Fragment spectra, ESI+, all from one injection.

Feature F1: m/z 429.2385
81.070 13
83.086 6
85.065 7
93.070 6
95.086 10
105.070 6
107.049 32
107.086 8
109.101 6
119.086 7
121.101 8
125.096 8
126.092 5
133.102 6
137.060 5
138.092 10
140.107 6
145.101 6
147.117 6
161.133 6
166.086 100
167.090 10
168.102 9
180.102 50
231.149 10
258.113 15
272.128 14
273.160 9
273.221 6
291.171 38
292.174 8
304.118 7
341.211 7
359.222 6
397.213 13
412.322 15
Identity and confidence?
C24H33N2O5+; most likely C24H32N2O5 as [M+H]+. No structure assigned. (p = 0.82). It comes off at 3.8 min.

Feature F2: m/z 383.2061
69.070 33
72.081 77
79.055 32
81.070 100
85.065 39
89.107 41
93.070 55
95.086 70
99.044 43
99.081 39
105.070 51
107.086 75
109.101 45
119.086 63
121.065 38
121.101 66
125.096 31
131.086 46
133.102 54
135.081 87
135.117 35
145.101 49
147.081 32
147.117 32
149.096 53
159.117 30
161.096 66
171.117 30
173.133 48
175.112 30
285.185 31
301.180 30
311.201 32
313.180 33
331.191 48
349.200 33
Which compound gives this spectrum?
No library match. No formula scored well. Small ions: 135.081 C9H11O+, 81.070 C6H9+, 72.081 C4H10N+. It comes off at 3.8 min.

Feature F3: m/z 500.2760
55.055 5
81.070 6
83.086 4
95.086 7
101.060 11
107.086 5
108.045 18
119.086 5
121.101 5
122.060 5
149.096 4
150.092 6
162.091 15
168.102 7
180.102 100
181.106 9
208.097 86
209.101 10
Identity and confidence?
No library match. Candidate ion formulas, none certain: C27H38N3O6+ (score 0.36, explains 100%). Small ions: 108.045 C6H6NO+, 101.060 C5H9O2+, 95.086 C7H11+. It comes off at 3.9 min.
